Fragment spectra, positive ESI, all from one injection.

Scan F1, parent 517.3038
low (<4%) | 143.1108 251.1266 445.2657 321.1988 223.1375 335.2148 442.4305 455.3595 213.0399 306.1410 99.0405 178.1143 419.3323 235.2100 462.2798 515.2858
mid (4-15%) | 89.0602 [C4H9O2+] 439.3522 243.2340 [C15H31O2+] 133.0857 [C6H13O3+] 221.1354 [C14H21S+] 199.2053 [C13H27O+] 384.3257 515.3617 206.1652 292.2196 353.2399 481.3482 483.3393 117.0914 [C6H13O2+] 132.0686 285.2417 [C17H33O3+]
high (15-50%) | 438.3496 177.1099 283.1770 [C12H27O7+]
top (>50%) | 437.3462 [C23H49O7+]
Annotation?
C23H49O10S+; most likely C23H48O10S as [M+H]+. No structure assigned. Likely class: Organic sulfuric acids and derivatives. Confidence 0.85. Elutes at 346 s.
Possible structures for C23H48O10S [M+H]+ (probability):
CCCCCCCCCCCOCCOCCOCCOCCOCCOCCOS(=O)(=O)O (in silico): 18%
not listed: 82%

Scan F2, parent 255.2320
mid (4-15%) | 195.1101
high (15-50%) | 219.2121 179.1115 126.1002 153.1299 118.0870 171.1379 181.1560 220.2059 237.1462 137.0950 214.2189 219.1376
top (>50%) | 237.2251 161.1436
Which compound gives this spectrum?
Precursor loses 2 H2O to 219.2121. No formula scored well. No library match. Elutes at 346 s.

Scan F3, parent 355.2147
low (<4%) | 355.2170 [C16H35O6S+ precursor] 276.2606 263.2354 313.1797
mid (4-15%) | 89.0594 [C4H9O2+] 108.0730
high (15-50%) | 275.2598 [C16H35O3+] 187.0258
top (>50%) | 107.0704 [C4H11O3+]
Annotation?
Likely 2-(2-dodecoxyethoxy)ethyl hydrogen sulfate, CCCCCCCCCCCCOCCOCCOS(=O)(=O)O or a close isomer (C16H34O6S, [M+H]+). Likely class: Organic sulfuric acids and derivatives. Confidence 0.75. Elutes at 347 s.
Possible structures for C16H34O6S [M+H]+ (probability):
2-(2-dodecoxyethoxy)ethyl hydrogen sulfate, CCCCCCCCCCCCOCCOCCOS(=O)(=O)O: 75%
not listed: 25%

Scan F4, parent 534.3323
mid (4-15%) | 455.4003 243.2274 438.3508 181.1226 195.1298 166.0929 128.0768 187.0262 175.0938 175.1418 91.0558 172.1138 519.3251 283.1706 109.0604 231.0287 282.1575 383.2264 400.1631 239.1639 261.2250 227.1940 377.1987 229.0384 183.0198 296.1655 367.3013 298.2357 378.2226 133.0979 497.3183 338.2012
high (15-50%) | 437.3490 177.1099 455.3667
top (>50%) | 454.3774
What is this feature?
Tentative composition C23H52NO10S+. This scan alone may not settle the call. Elutes at 348 s.

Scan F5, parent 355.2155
low (<4%) | 276.2610 355.2147 [C16H35O6S+ precursor] 85.1008
mid (4-15%) | 108.0751 89.0586 [C4H9O2+]
high (15-50%) | 187.0281 [C4H11O6S+] 275.2605 [C16H35O3+]
top (>50%) | 107.0706 [C4H11O3+]
Identity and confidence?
Likely 2-(2-dodecoxyethoxy)ethyl hydrogen sulfate, CCCCCCCCCCCCOCCOCCOS(=O)(=O)O or a close isomer (C16H34O6S, [M+H]+). Likely class: Organic sulfuric acids and derivatives. Confidence 0.76. Elutes at 349 s.
Possible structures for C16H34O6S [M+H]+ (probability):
2-(2-dodecoxyethoxy)ethyl hydrogen sulfate, CCCCCCCCCCCCOCCOCCOS(=O)(=O)O: 76%
not listed: 24%

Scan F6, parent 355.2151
low (<4%) | 276.2682 193.1948 229.2096 95.0824 85.0405 201.1850 205.0361 109.0734 85.0985 179.1117 254.2638 264.1431 251.2004 123.1148 228.0520 187.0608 99.1196 164.1496 117.0690
mid (4-15%) | 187.0269 [C4H11O6S+] 89.0606 [C4H9O2+] 211.2069 [C14H27O+]
high (15-50%) | 275.2556
top (>50%) | 107.0702 [C4H11O3+]
What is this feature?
Likely 2-(2-dodecoxyethoxy)ethyl hydrogen sulfate, CCCCCCCCCCCCOCCOCCOS(=O)(=O)O or a close isomer (C16H34O6S, [M+H]+). Likely class: Organic sulfuric acids and derivatives. Confidence 0.73. Elutes at 350 s.
Possible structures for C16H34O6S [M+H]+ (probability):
2-(2-dodecoxyethoxy)ethyl hydrogen sulfate, CCCCCCCCCCCCOCCOCCOS(=O)(=O)O: 73%
not listed: 27%

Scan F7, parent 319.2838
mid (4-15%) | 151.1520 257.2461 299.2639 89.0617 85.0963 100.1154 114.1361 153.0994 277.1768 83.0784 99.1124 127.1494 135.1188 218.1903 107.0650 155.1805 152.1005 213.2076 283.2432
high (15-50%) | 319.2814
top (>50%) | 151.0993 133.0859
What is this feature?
Composition C18H39O4+; not identified further. This scan alone may not settle the call. Elutes at 351 s.

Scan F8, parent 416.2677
low (<4%) | 174.9850 371.1679 183.1759 89.0534 127.1141 85.0986 337.3249 172.9440 275.2639 206.1182 387.1628 100.9664 369.1667 251.1625 376.1697 393.3064 119.0818 338.3085
mid (4-15%) | 151.0967 [C6H15O4+] 321.2912 97.1031 324.0941 267.1620 [C12H27O4S+] 120.0890 303.1865
high (15-50%) | 336.3098 320.2873
top (>50%) | 319.2859 [C18H39O4+]
What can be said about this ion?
Tentatively 2-[2-(2-dodecoxyethoxy)ethoxy]ethyl hydrogen sulfate, CCCCCCCCCCCCOCCOCCOCCOS(=O)(=O)O or a related isomer (C18H38O7S, [M+NH4]+). Confidence 0.60. Elutes at 351 s.
Possible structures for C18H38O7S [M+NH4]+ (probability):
2-[2-(2-dodecoxyethoxy)ethoxy]ethyl hydrogen sulfate, CCCCCCCCCCCCOCCOCCOCCOS(=O)(=O)O: 60%
not listed: 40%

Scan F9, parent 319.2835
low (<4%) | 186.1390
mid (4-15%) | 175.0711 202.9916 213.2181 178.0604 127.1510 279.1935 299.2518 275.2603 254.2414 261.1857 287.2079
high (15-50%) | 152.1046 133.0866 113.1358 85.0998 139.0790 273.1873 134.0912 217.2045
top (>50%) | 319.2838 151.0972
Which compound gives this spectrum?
C18H39O4+; most likely C18H38O4 as [M+H]+. No structure assigned. Elutes at 353 s.

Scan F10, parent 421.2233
low (<4%) | 343.2697
high (15-50%) | 421.2211 [C18H38NaO7S+ precursor] 342.2718
top (>50%) | 341.2677 [C18H38NaO4+]
Identity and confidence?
Likely 2-[2-(2-dodecoxyethoxy)ethoxy]ethyl hydrogen sulfate, CCCCCCCCCCCCOCCOCCOCCOS(=O)(=O)O or a close isomer (C18H38O7S, [M+Na]+). Confidence 0.72. Elutes at 353 s.
Possible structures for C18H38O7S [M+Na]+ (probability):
2-[2-(2-dodecoxyethoxy)ethoxy]ethyl hydrogen sulfate, CCCCCCCCCCCCOCCOCCOCCOS(=O)(=O)O: 72%
not listed: 28%

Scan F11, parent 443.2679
low (<4%) | 177.1093 89.0614 133.0858 217.1909 91.0602 205.1277 367.2633 127.1514 261.1852 436.1438 441.2677 189.1181
mid (4-15%) | 364.3126 196.1285
high (15-50%) | 195.1238 [C8H19O5+]
top (>50%) | 363.3114 [C20H43O5+]
What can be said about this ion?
Tentatively CCCCCCCCCCCCOCCOCCOCCOCCOS(=O)(=O)O or a related isomer (C20H42O8S, [M+H]+). This scan alone may not settle the call. Confidence 0.53. Elutes at 353 s.
Possible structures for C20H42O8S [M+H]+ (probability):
CCCCCCCCCCCCOCCOCCOCCOCCOS(=O)(=O)O: 53%
not listed: 47%

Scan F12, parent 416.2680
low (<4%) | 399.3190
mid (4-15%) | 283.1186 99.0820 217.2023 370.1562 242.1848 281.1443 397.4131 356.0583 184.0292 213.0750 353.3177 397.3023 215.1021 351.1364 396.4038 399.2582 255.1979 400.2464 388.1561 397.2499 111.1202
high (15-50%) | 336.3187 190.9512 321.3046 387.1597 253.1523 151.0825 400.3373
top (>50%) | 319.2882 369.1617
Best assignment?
Composition C18H42NO7S+; not identified further. This scan alone may not settle the call. Much of the strong signal is not assigned to this ion. Elutes at 354 s.

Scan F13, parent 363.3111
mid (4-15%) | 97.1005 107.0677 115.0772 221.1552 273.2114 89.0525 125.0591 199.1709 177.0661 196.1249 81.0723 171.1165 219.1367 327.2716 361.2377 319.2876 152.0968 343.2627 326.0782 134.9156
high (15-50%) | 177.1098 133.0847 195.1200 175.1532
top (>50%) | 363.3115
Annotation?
Tentative composition C20H43O5+. Elutes at 355 s.

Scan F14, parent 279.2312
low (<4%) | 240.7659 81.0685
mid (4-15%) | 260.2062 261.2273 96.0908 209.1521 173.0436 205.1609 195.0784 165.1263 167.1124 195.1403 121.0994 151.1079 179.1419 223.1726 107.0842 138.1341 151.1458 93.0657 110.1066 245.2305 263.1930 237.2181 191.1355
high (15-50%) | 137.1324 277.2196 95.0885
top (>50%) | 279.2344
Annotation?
Composition C18H31O2+; not identified further. This scan alone may not settle the call. Elutes at 355 s.

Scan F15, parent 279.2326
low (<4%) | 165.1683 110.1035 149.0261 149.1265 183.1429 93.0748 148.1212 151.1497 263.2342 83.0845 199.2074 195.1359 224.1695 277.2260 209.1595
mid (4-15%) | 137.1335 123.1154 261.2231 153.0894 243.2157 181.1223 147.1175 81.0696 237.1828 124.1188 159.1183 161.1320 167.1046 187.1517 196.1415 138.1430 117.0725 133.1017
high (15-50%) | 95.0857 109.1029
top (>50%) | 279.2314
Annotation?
Composition C18H31O2+; not identified further. Elutes at 356 s.

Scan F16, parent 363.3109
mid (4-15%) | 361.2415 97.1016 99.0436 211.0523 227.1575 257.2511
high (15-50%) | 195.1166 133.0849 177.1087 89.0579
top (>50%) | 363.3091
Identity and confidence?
Composition C20H43O5+; not identified further. This scan alone may not settle the call. Elutes at 356 s.

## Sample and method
Organism: Homo sapiens
Mass spectrometer: maXis
Study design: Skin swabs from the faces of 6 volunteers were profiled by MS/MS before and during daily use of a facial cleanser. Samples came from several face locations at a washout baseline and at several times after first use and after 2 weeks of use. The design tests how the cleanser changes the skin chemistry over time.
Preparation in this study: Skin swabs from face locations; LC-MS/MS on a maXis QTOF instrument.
Material: facial skin swab
Time: day 1, 8 hours after first use
Treatment: Colgate facial cleanser
Title: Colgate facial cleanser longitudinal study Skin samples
